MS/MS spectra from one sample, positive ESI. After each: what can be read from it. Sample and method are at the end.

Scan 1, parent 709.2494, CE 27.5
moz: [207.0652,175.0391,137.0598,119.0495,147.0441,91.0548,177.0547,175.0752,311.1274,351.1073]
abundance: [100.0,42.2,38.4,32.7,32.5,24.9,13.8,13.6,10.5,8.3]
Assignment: C37H41O14+; most likely C37H40O14 as [M+H]+. No structure assigned. Estimated probability 0.77.
Peaks: 91.0548 C7H7+ | 119.0495 C8H7O+ | 137.0598 C8H9O2+ | 147.0441 C9H7O2+ | 175.0391 C10H7O3+ | 175.0752 C11H11O2+ | 177.0547 C10H9O3+ | 207.0652 C11H11O4+ | 311.1274 C19H19O4+ | 351.1073 C17H19O8+

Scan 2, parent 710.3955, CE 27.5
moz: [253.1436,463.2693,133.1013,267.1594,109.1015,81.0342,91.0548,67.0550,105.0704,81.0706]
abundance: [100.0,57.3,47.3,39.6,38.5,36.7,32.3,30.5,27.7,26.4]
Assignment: Ion formula probably C33H60NO15+. Estimated probability 0.58.
Peaks: 67.0550 C5H7+ | 81.0342 C5H5O+ | 81.0706 C6H9+ | 91.0548 C7H7+ | 105.0704 C8H9+ | 109.1015 C8H13+ | 133.1013 C10H13+ | 253.1436 C14H21O4+ | 267.1594 C15H23O4+

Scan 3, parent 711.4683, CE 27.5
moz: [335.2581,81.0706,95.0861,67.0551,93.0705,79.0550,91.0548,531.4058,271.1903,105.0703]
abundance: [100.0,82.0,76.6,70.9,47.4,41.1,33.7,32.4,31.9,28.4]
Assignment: Mass differences fit C6H12O6 to 531.4058. By mass alone: 105.0703 C8H9+, 95.0861 C7H11+, 93.0705 C7H9+, 91.0548 C7H7+.

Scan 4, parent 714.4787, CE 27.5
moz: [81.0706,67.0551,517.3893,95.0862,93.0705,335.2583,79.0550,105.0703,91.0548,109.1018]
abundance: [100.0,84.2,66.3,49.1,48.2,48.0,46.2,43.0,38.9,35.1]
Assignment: By mass alone: 109.1018 C8H13+, 105.0703 C8H9+, 95.0862 C7H11+, 93.0705 C7H9+, 91.0548 C7H7+.

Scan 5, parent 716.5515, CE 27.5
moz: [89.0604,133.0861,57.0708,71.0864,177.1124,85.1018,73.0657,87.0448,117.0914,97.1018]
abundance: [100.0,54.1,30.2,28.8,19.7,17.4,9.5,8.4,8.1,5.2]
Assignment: [M+NH4]+ of C36H74O12; a weak lead is CCCCCCCCCCCCCCOCCOCCOCCOCCOCCOCCOCCOCCOCCOCCOCCO or something close to it. Estimated probability 0.56.
Peaks: 57.0708 C4H9+ | 71.0864 C5H11+ | 73.0657 C4H9O+ | 85.1018 C6H13+ | 87.0448 C4H7O2+ | 89.0604 C4H9O2+ | 97.1018 C7H13+ | 117.0914 C6H13O2+ | 133.0861 C6H13O3+ | 177.1124 C8H17O4+
Ranked candidates for C36H74O12 [M+NH4]+: CCCCCCCCCCCCCCOCCOCCOCCOCCOCCOCCOCCOCCOCCOCCOCCO (0.56) | none of these (0.44)

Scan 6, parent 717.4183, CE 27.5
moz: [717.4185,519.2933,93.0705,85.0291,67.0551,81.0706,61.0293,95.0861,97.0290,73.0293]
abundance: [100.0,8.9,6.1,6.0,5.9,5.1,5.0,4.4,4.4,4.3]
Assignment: C38H62NaO11+; most likely C38H62O11 as [M+Na]+. No structure assigned. Estimated probability 0.75.
Peaks: 61.0293 C2H5O2+ | 67.0551 C5H7+ | 73.0293 C3H5O2+ | 81.0706 C6H9+ | 85.0291 C4H5O2+ | 93.0705 C7H9+ | 95.0861 C7H11+ | 97.0290 C5H5O2+ | 519.2933 C27H44NaO8+ (loss of C11H18O3) | 717.4185 C38H62NaO11+ precursor

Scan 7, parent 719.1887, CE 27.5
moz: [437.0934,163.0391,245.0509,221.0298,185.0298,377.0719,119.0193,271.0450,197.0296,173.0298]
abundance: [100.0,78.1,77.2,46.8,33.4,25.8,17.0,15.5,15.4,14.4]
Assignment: Candidate ion formulas, none certain: C26H39O23+ (92% of fragment height). If right, neutral C26H38O23, [M+H]+. Assuming C26H39O23+: assigned ions: 437.0934 C16H21O14+, 377.0719 C14H17O12+, 271.0450 C11H11O8+, 245.0509 C6H13O10+, 221.0298 C7H9O8+, 197.0296 C5H9O8+, 185.0298 C4H9O8+, 173.0298 C3H9O8+, 163.0391 C9H7O3+.

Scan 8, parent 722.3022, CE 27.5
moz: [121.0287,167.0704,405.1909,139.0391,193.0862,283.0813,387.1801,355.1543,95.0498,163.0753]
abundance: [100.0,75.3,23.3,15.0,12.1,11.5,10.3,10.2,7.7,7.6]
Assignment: Ion formula probably C35H48NO15+. Estimated probability 0.85.
Peaks: 95.0498 C6H7O+ | 121.0287 C7H5O2+ | 139.0391 C7H7O3+ | 163.0753 C10H11O2+ | 167.0704 C9H11O3+ | 193.0862 C11H13O3+ | 283.0813 C13H15O7+ | 355.1543 C21H23O5+ | 387.1801 C22H27O6+ | 405.1909 C22H29O7+

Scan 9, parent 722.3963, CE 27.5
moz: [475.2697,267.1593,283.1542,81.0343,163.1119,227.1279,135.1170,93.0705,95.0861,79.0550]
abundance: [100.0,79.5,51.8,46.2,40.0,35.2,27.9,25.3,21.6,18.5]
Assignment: Ion formula probably C34H60NO15+. Estimated probability 0.63.
Peaks: 79.0550 C6H7+ | 81.0343 C5H5O+ | 93.0705 C7H9+ | 95.0861 C7H11+ | 135.1170 C10H15+ | 163.1119 C11H15O+ | 227.1279 C12H19O4+ | 267.1593 C15H23O4+ | 283.1542 C15H23O5+

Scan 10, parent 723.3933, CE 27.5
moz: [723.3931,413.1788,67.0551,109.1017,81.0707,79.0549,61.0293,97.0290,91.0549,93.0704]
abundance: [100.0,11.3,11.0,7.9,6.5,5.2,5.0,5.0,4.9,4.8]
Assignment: By mass alone: 109.1017 C8H13+, 97.0290 C5H5O2+, 93.0704 C7H9+, 91.0549 C7H7+.

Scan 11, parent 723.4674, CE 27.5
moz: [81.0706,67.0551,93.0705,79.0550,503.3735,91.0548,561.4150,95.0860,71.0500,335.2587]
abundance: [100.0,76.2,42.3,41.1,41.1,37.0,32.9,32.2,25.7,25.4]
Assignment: Ion formula probably C40H67O11+. Estimated probability 0.56.
Peaks: 67.0551 C5H7+ | 71.0500 C4H7O+ | 79.0550 C6H7+ | 81.0706 C6H9+ | 91.0548 C7H7+ | 93.0705 C7H9+ | 95.0860 C7H11+ | 335.2587 C21H35O3+ | 503.3735 C31H51O5+ | 561.4150 C34H57O6+ (loss of C6H10O5)

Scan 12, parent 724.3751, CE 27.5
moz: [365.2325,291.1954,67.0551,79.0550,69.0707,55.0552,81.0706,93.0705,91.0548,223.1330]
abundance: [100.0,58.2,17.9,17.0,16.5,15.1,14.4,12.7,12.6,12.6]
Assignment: C33H58NO16+; most likely C33H54O16 as [M+NH4]+. No structure assigned. Estimated probability 0.77.
Peaks: 55.0552 C4H7+ | 67.0551 C5H7+ | 69.0707 C5H9+ | 79.0550 C6H7+ | 81.0706 C6H9+ | 91.0548 C7H7+ | 93.0705 C7H9+ | 223.1330 C13H19O3+ | 291.1954 C18H27O3+ | 365.2325 C21H33O5+

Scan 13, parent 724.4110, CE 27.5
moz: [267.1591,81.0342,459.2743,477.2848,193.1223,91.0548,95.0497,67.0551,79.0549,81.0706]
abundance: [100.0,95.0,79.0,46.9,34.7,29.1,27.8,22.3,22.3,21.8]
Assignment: By mass alone: 95.0497 C6H7O+, 91.0548 C7H7+.

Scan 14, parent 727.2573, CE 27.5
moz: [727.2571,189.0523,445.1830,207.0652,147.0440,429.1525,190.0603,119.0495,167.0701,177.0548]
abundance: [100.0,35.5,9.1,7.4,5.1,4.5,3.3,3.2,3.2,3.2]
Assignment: Ion formula probably C35H44NaO15+. Estimated probability 0.70.
Peaks: 119.0495 C8H7O+ | 147.0440 C9H7O2+ | 167.0701 C9H11O3+ | 177.0548 C10H9O3+ | 189.0523 C9H10NaO3+ | 207.0652 C11H11O4+ | 429.1525 C21H26NaO8+ | 445.1830 C22H30NaO8+ | 727.2571 C35H44NaO15+ precursor

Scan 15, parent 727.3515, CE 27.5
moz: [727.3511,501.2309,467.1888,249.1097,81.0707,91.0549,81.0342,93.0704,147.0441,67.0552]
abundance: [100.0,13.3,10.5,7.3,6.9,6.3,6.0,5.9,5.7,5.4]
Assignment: By mass alone: 93.0704 C7H9+, 91.0549 C7H7+. Candidate ion formulas, none certain: C34H56NaO15+ (66% of fragment height).

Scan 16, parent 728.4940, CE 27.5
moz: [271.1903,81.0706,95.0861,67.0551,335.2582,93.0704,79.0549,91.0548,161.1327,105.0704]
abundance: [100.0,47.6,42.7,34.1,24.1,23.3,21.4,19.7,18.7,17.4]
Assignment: Ion formula probably C39H70NO11+. Estimated probability 0.63.
Peaks: 67.0551 C5H7+ | 79.0549 C6H7+ | 81.0706 C6H9+ | 91.0548 C7H7+ | 93.0704 C7H9+ | 95.0861 C7H11+ | 105.0704 C8H9+ | 161.1327 C12H17+ | 271.1903 C15H27O4+ | 335.2582 C21H35O3+

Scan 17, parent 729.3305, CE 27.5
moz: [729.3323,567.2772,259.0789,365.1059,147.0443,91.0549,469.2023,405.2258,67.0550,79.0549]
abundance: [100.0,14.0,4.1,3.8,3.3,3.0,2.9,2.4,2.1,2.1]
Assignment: Mass differences fit C6H10O5 to 567.2772, C12H20O10 to 405.2258. By mass alone: 91.0549 C7H7+.

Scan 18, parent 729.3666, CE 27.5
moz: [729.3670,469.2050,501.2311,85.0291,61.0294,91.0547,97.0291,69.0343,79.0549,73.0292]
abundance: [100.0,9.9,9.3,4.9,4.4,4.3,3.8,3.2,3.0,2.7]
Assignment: By mass alone: 91.0547 C7H7+, 85.0291 C4H5O2+.

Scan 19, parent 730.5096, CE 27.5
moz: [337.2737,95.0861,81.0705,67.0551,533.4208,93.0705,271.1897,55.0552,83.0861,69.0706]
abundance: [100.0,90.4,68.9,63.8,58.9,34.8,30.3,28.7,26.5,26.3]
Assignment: Ion formula probably C39H72NO11+. This spectrum alone may not be enough to confirm it. Estimated probability 0.52.
Peaks: 55.0552 C4H7+ | 67.0551 C5H7+ | 69.0706 C5H9+ | 81.0705 C6H9+ | 83.0861 C6H11+ | 93.0705 C7H9+ | 95.0861 C7H11+ | 337.2737 C21H37O3+ | 533.4208 C33H57O5+ (loss of C6H15NO6)

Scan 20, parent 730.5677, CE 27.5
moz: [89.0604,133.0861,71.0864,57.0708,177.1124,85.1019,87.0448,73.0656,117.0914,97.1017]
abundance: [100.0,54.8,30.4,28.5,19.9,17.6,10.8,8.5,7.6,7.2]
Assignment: [M+NH4]+ of C37H76O12; a weak lead is CCCCCCCCCCCCCCCOCCOCCOCCOCCOCCOCCOCCOCCOCCOCCOCCO or something close to it. Likely class: Organooxygen compounds. Estimated probability 0.52.
Peaks: 57.0708 C4H9+ | 71.0864 C5H11+ | 73.0656 C4H9O+ | 85.1019 C6H13+ | 87.0448 C4H7O2+ | 89.0604 C4H9O2+ | 97.1017 C7H13+ | 117.0914 C6H13O2+ | 133.0861 C6H13O3+ | 177.1124 C8H17O4+
Ranked candidates for C37H76O12 [M+NH4]+: CCCCCCCCCCCCCCCOCCOCCOCCOCCOCCOCCOCCOCCOCCOCCOCCO (0.52) | none of these (0.48)

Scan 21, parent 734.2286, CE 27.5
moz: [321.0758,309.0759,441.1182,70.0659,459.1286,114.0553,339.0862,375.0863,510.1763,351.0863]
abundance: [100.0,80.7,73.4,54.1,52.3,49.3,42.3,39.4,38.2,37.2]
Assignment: Candidate ion formulas, none certain: C34H40NO17+ (94% of fragment height). Assuming C34H40NO17+: assigned ions: 510.1763 C27H28NO9+, 459.1286 C23H23O10+, 441.1182 C23H21O9+, 375.0863 C22H15O6+, 351.0863 C20H15O6+, 339.0862 C19H15O6+, 321.0758 C19H13O5+, 309.0759 C18H13O5+.

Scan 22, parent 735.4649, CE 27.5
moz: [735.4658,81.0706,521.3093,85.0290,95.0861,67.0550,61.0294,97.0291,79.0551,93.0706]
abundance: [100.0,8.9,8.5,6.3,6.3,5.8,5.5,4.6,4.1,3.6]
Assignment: By mass alone: 97.0291 C5H5O2+, 95.0861 C7H11+, 85.0290 C4H5O2+.

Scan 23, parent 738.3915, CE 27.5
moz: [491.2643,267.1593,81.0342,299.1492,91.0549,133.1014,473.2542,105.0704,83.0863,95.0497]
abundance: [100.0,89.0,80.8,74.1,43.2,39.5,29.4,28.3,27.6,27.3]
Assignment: Ion formula probably C34H60NO16+. Estimated probability 0.56.
Peaks: 81.0342 C5H5O+ | 83.0863 C6H11+ | 91.0549 C7H7+ | 95.0497 C6H7O+ | 105.0704 C8H9+ | 133.1014 C10H13+ | 267.1593 C15H23O4+ | 299.1492 C15H23O6+

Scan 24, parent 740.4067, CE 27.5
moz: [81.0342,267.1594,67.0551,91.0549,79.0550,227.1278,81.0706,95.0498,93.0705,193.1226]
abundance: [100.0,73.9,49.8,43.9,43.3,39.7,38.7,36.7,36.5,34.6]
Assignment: Ion formula probably C34H62NO16+. Estimated probability 0.56.
Peaks: 67.0551 C5H7+ | 79.0550 C6H7+ | 81.0342 C5H5O+ | 81.0706 C6H9+ | 91.0549 C7H7+ | 93.0705 C7H9+ | 95.0498 C6H7O+ | 193.1226 C12H17O2+ | 227.1278 C12H19O4+ | 267.1594 C15H23O4+

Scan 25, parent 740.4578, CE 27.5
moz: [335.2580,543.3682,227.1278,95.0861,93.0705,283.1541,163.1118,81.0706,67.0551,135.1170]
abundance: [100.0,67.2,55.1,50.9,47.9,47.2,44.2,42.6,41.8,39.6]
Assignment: Ion formula probably C39H66NO12+. Estimated probability 0.64.
Peaks: 67.0551 C5H7+ | 81.0706 C6H9+ | 93.0705 C7H9+ | 95.0861 C7H11+ | 135.1170 C10H15+ | 163.1118 C11H15O+ | 227.1278 C12H19O4+ | 283.1541 C15H23O5+ | 335.2580 C21H35O3+ | 543.3682 C33H51O6+ (loss of C6H15NO6)

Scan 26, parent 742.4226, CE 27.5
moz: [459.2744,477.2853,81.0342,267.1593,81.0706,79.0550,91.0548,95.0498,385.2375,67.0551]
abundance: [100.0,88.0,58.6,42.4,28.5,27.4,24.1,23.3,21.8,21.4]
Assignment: By mass alone: 95.0498 C6H7O+, 91.0548 C7H7+.

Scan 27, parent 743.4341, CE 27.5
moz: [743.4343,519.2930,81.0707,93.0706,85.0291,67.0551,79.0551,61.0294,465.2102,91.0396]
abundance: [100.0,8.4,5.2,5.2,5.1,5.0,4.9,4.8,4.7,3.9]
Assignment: By mass alone: 91.0396 C3H7O3+.

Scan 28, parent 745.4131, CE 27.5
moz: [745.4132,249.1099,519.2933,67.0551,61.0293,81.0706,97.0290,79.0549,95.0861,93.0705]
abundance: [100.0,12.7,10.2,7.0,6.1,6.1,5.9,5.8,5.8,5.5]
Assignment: C39H62NaO12+; most likely C39H62O12 as [M+Na]+. No structure assigned. Estimated probability 0.78.
Peaks: 61.0293 C2H5O2+ | 67.0551 C5H7+ | 79.0549 C6H7+ | 81.0706 C6H9+ | 93.0705 C7H9+ | 95.0861 C7H11+ | 97.0290 C5H5O2+ | 249.1099 C12H18NaO4+ | 519.2933 C27H44NaO8+ | 745.4132 C39H62NaO12+ precursor

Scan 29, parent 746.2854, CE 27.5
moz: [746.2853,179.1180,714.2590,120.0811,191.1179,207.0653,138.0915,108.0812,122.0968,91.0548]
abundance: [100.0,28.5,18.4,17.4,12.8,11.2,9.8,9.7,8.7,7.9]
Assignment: Mass differences fit CH4O to 714.2590. By mass alone: 138.0915 C8H12NO+, 122.0968 C8H12N+, 120.0811 C8H10N+, 108.0812 C7H10N+, 91.0548 C7H7+.

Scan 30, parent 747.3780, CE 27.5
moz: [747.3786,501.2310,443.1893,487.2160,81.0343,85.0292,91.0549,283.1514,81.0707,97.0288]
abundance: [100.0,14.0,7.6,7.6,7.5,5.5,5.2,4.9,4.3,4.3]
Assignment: By mass alone: 97.0288 C5H5O2+, 91.0549 C7H7+.

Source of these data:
Species named by the depositors: Phyllostachys edulis
Mass spectrometer: Q Exactive
Dataset: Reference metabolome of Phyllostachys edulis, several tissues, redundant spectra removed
